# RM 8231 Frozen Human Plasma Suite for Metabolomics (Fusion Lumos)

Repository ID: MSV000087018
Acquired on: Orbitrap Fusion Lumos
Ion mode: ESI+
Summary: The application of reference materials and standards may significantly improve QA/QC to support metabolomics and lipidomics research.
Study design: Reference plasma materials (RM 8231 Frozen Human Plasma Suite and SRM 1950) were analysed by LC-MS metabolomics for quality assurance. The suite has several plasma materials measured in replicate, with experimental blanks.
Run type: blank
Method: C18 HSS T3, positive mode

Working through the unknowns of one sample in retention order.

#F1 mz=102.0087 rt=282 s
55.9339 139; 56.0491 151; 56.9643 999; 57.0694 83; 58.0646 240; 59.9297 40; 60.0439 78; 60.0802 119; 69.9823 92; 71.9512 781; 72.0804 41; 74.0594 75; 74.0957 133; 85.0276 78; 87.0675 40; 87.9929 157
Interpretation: Unassigned.

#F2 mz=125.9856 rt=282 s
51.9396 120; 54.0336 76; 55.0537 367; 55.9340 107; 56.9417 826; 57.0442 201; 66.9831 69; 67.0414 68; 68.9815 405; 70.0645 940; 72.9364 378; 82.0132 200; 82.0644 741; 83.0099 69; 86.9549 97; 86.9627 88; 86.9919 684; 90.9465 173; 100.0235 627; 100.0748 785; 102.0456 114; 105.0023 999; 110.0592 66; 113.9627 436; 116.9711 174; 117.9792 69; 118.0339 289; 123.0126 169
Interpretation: No confident match or formula.

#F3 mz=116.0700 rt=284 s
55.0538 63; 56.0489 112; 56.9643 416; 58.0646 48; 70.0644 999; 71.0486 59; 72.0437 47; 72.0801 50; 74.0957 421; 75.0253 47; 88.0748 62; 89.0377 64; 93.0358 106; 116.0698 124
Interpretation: Tentative composition C5H10NO2+. This spectrum alone may not be enough to confirm it.
Peaks: 55.0538 C4H7+ | 56.0489 C3H6N+ | 58.0646 C3H8N+ | 70.0644 C4H8N+ | 71.0486 C4H7O+ | 72.0437 C3H6NO+ | 72.0801 C4H10N+ | 88.0748 C4H10NO+ | 116.0698 precursor
Structure candidates for C5H9NO2 [M+H]+, most likely first: Proline, O=C(O)C1CCCN1 0.51 | other 0.49

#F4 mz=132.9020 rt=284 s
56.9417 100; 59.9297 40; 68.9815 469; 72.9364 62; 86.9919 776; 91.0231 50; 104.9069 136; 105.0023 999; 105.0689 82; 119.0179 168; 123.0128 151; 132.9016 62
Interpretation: Losses from the precursor: CO to 104.9069.

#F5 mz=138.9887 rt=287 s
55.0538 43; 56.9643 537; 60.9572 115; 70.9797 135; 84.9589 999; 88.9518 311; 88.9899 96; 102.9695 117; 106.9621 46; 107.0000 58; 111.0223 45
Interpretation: Reads as calcium adduct ion (CaC5H7S+).

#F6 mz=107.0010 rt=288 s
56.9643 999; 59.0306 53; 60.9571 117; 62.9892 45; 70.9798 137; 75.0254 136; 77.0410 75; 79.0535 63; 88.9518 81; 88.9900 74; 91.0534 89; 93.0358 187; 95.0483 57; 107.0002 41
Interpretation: Losses from the precursor: 2 H2O to 70.9798.

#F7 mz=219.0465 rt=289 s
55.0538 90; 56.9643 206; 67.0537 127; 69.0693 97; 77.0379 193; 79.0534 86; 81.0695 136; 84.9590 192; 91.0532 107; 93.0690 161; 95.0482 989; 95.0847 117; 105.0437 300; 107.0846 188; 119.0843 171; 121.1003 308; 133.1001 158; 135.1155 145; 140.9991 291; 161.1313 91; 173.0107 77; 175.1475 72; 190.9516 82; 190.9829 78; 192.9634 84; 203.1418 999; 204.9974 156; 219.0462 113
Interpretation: Best structure, with high confidence: Diphenylsulfone, O=S(=O)(c1ccccc1)c1ccccc1 (C12H10O2S, [M+H]+).

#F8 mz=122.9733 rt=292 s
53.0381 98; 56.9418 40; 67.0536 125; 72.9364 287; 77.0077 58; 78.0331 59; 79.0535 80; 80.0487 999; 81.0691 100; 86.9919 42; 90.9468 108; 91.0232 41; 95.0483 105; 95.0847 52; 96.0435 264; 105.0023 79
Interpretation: Losses from the precursor: CH4O to 90.9468.

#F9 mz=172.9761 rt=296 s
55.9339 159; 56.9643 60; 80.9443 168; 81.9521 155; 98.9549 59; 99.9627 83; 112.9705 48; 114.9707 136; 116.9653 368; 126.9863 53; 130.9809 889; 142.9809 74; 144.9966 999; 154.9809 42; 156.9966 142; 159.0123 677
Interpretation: Reads as inorganic or metal-containing ion.

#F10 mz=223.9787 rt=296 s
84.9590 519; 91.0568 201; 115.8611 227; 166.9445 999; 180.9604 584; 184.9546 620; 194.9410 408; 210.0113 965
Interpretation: Reads as inorganic or metal-containing ion.

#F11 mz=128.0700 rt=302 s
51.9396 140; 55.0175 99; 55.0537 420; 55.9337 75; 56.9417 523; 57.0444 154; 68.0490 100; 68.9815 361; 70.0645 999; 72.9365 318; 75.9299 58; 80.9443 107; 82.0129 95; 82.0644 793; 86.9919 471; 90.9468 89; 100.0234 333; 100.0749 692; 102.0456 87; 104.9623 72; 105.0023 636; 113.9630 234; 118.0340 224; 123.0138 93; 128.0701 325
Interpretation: Losses from the precursor: CO to 100.0749, CH2O2 to 82.0644, C2H4O2 to 68.0490. Low-mass fragments fit 82.0644 C5H8N+, 70.0645 C4H8N+, 68.0490 C4H6N+, 57.0444 C2H5N2+, 55.0537 C4H7+, 55.0175 C3H3O+. Often a marker: 70.0645 (proline immonium); isomers are possible. Candidate ion formulas, none certain: C6H10NO2+, score 0.21.

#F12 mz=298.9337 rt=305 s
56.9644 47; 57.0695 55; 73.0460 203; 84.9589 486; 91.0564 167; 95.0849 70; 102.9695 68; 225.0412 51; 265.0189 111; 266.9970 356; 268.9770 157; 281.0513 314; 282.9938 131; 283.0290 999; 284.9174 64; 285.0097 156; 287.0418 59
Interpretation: Low-mass fragments fit 95.0849 C7H11+, 57.0695 C4H9+.

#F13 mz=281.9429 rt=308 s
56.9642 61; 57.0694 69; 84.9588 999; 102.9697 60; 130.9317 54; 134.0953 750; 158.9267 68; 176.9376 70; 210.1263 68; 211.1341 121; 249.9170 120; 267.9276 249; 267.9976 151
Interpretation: Losses from the precursor: CH4O to 249.9170. Low-mass fragments fit 57.0694 C4H9+.

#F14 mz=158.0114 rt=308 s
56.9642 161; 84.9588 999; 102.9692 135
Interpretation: Reads as inorganic or metal-containing ion.

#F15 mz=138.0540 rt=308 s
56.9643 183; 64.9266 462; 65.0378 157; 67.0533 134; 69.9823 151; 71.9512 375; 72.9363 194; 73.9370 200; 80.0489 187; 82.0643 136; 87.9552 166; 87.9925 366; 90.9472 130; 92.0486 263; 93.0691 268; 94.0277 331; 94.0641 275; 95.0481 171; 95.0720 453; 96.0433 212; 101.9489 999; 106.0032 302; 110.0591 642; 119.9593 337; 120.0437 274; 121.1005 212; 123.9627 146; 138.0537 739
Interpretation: Ion formula C7H8NO2+; adduct and structure open. A better scan would help confirm this.

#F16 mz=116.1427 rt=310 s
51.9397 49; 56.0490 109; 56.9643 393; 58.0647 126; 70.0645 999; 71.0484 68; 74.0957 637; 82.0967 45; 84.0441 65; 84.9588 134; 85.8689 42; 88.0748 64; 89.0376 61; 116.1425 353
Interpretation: Tentative composition C7H18N+.

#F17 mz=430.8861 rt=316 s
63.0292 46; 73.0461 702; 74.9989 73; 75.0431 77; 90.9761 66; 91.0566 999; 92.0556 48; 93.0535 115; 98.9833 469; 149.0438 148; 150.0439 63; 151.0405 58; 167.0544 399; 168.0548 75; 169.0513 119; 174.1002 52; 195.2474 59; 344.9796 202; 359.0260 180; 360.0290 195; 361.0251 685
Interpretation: Low-mass fragments fit 93.0535 C3H9O3+, 75.0431 C3H7O2+.

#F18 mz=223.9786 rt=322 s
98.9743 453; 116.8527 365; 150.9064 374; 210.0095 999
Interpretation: Reads as inorganic or metal-containing ion.

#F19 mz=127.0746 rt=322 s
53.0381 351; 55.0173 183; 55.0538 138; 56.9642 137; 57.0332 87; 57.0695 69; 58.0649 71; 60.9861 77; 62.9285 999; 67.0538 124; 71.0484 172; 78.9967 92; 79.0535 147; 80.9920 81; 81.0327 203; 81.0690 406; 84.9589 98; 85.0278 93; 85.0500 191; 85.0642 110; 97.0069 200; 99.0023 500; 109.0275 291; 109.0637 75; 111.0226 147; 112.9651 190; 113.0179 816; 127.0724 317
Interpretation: C7H11O2+; most likely C7H10O2 as [M+H]+. No structure assigned. Some main peaks are unassigned, so the spectrum may be mixed.
